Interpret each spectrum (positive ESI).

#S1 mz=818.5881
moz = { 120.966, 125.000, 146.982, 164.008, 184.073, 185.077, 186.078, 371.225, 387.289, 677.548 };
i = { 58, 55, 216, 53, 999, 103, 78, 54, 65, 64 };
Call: A weak lead: PC 36:2;O2, C44H84NO10P, [M+H]+. This spectrum alone may not be enough to confirm it. Estimated probability 0.53. tR 3597 s.
Peak formulas, by exact mass: 677.548 C38H78O7P+; 387.289 C25H39O3+; 184.073 C5H15NO4P+; 125.000 C2H6O4P+

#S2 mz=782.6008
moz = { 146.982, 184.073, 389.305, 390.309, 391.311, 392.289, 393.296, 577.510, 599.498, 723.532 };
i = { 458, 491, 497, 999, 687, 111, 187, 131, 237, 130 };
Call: Best ion formula, uncertain: C45H85NO7P+. This scan alone may not settle the call. tR 3602 s.

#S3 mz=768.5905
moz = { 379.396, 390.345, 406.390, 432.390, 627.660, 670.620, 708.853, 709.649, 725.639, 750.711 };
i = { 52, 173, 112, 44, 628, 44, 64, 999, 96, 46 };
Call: Best ion formula, uncertain: C44H83NO7P+. This scan alone may not settle the call. Much of the strong signal is not assigned to this ion. tR 3605 s.

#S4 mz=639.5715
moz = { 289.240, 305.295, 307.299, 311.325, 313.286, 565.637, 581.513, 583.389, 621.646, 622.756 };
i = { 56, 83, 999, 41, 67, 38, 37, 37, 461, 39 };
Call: Best ion formula, uncertain: C43H75O3+. tR 3609 s.
Peak formulas, by exact mass: 307.299 C21H39O+

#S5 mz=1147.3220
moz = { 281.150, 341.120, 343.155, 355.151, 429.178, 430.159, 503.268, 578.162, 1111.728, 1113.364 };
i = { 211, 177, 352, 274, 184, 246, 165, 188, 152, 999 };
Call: Best ion formula, uncertain: C54H60NaO26+. tR 3614 s.

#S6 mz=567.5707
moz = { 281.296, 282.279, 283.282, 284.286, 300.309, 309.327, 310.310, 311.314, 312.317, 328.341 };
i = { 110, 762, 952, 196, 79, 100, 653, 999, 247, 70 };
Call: Composition C36H73N2O2+; not identified further. The selected precursor is its M+2 isotope peak. tR 3618 s.

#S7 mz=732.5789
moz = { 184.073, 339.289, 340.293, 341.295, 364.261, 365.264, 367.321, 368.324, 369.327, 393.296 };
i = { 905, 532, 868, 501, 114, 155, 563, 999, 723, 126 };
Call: No confident formula. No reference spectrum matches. tR 3620 s.

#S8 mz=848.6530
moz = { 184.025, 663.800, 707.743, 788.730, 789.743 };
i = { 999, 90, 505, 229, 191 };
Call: Best ion formula, uncertain: C48H91NNaO9+. This scan alone may not settle the call. tR 3630 s.

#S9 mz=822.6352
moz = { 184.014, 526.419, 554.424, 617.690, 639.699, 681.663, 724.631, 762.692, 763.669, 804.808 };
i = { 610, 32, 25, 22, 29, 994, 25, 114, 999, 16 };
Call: Composition C48H89NO7P+; not identified further. This scan alone may not settle the call. tR 3636 s.

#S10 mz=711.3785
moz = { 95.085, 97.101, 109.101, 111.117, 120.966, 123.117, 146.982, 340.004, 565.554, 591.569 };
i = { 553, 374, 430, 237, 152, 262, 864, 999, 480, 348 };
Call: Low-mass fragments fit 123.117 C9H15+, 111.117 C8H15+, 109.101 C8H13+, 97.101 C7H13+, 95.085 C7H11+. No confident formula. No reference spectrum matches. tR 3661 s.

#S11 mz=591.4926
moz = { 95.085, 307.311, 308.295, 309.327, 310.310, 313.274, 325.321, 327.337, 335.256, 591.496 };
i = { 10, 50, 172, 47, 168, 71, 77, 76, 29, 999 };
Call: Best ion formula, uncertain: C35H68NaO5+. tR 3662 s.

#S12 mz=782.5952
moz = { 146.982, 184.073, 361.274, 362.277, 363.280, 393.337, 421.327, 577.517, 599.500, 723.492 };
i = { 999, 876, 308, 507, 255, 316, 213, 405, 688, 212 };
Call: No confident formula. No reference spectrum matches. tR 3663 s.

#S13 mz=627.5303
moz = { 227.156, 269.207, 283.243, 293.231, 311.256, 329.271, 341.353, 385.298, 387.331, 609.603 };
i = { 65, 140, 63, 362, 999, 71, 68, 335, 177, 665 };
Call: Composition C41H71O4+; not identified further. This scan alone may not settle the call. Much of the strong signal is not assigned to this ion. tR 3666 s.

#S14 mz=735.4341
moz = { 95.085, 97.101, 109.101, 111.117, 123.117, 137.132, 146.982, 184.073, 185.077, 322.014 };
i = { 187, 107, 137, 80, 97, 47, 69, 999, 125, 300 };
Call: Low-mass fragments fit 123.117 C9H15+, 111.117 C8H15+, 109.101 C8H13+, 97.101 C7H13+, 95.085 C7H11+. No confident formula. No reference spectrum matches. tR 3670 s.

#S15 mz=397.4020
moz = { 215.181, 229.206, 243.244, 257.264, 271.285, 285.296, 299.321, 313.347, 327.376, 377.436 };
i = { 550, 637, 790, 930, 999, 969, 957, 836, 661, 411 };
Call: Best ion formula, uncertain: C26H53O2+. Much of the strong signal is not assigned to this ion. tR 3674 s.

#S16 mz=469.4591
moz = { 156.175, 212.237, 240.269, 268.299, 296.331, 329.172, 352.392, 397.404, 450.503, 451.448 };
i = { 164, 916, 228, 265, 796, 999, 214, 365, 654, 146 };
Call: Best ion formula, uncertain: C30H61O3+. This scan alone may not settle the call. tR 3675 s.

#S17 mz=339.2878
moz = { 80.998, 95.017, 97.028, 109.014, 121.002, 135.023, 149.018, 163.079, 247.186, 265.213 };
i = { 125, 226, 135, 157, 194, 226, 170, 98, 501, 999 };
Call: Composition C21H39O3+; not identified further. This scan alone may not settle the call. Much of the strong signal is not assigned to this ion. tR 3677 s.

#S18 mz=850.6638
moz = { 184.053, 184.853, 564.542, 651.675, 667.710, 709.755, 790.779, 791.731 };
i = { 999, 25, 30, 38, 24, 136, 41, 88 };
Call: Likely formula C50H92NO7P ([M+H]+, ion C50H93NO7P+). This scan alone may not settle the call. Estimated probability 0.74. tR 3678 s.

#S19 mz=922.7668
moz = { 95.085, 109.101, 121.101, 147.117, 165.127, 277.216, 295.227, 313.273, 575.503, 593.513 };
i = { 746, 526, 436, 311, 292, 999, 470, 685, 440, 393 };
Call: Best ion formula, uncertain: C55H104NO9+. tR 3681 s.
Peak formulas, by exact mass: 593.513 C37H69O5+; 575.503 C37H67O4+; 313.273 C19H37O3+; 295.227 C18H31O3+; 277.216 C18H29O2+; 165.127 C11H17O+; 147.117 C11H15+; 121.101 C9H13+; 109.101 C8H13+; 95.085 C7H11+

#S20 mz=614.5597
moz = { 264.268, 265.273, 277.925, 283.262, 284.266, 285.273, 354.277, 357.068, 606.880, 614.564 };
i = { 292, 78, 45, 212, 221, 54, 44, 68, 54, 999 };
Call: Best ion formula, uncertain: C37H74NO5+. The selected precursor is its M+2 isotope peak. tR 3682 s.

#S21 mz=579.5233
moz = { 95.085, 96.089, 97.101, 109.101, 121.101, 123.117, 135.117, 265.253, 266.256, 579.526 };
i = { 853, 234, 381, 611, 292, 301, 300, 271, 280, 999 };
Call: Low-mass fragments fit 135.117 C10H15+, 123.117 C9H15+, 121.101 C9H13+, 109.101 C8H13+, 97.101 C7H13+, 95.085 C7H11+. No confident formula. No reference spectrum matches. tR 3684 s.

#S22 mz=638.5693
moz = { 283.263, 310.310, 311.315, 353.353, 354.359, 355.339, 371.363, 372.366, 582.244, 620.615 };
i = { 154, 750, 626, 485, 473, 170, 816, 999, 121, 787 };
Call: Best ion formula, uncertain: C39H76NO5+. tR 3688 s.

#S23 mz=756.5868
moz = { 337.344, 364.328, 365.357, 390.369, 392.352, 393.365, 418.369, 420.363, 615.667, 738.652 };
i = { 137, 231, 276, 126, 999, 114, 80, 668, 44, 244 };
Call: Composition C43H83NO7P+; not identified further. This scan alone may not settle the call. tR 3692 s.

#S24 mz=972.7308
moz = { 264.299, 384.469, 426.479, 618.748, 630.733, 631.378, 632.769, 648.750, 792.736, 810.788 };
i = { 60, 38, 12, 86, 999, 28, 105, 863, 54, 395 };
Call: Composition C54H102NO13+; not identified further. This scan alone may not settle the call. tR 3699 s.

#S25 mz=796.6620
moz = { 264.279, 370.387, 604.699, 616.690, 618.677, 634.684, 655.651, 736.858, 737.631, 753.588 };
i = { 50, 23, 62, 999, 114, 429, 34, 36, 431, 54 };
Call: A weak lead: HexCer 41:2;O2, C47H89NO8, [M+H]+. Estimated probability 0.64. tR 3702 s.
Peak formulas, by exact mass: 737.631 C45H85O7+ (loss of C2H5NO); 634.684 C43H88NO+

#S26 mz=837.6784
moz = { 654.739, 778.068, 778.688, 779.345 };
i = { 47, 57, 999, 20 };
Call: Composition C47H95N2NaO6P+; not identified further. This scan alone may not settle the call. tR 3704 s.

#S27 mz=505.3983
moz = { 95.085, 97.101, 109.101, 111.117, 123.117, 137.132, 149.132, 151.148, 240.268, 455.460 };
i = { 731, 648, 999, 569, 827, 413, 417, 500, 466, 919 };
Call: Best ion formula, uncertain: C30H53N2O4+. This scan alone may not settle the call. Estimated probability 0.72. tR 3726 s.
Peak formulas, by exact mass: 240.268 C16H34N+; 151.148 C11H19+; 149.132 C11H17+; 137.132 C10H17+; 123.117 C9H15+; 111.117 C8H15+; 109.101 C8H13+; 97.101 C7H13+; 95.085 C7H11+

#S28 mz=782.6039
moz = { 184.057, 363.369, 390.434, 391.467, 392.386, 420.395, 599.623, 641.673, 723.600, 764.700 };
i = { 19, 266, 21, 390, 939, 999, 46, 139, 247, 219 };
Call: Composition C45H85NO7P+; not identified further. This scan alone may not settle the call. tR 3729 s.

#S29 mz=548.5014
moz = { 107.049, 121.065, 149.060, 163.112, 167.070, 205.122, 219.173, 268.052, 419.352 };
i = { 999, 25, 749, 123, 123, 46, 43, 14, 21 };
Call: [M+NH4]+ of C35H62O3; probably Irganox 1076, CCCCCCCCCCCCCCCCCCOC(=O)CCc1cc(C(C)(C)C)c(O)c(C(C)(C)C)c1 or a near isomer. Class: Fatty Acyls. Estimated probability 0.82. tR 3732 s.
Ranked candidates for C35H62O3 [M+NH4]+: Irganox 1076, CCCCCCCCCCCCCCCCCCOC(=O)CCc1cc(C(C)(C)C)c(O)c(C(C)(C)C)c1, p=82%; not listed, p=18%
Peak formulas, by exact mass: 205.122 C13H17O2+; 167.070 C9H11O3+; 163.112 C11H15O+; 149.060 C9H9O2+; 107.049 C7H7O+

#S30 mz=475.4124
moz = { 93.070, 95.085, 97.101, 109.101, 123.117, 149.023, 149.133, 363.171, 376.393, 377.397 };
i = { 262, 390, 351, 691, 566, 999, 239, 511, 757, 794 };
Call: Best ion formula, uncertain: C31H55O3+. tR 3736 s.

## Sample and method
Organism or sample type: Homo sapiens
MS platform: LTQ Orbitrap Velos
Study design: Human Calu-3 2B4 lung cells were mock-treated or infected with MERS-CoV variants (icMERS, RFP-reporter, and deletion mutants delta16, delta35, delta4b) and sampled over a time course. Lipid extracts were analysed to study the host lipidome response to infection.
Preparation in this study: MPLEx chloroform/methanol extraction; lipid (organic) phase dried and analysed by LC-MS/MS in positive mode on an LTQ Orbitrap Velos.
Treatment: mock infection
Method: lipidomics, positive mode
Material: Calu-3 2B4 cells
Time: 3 hours
Data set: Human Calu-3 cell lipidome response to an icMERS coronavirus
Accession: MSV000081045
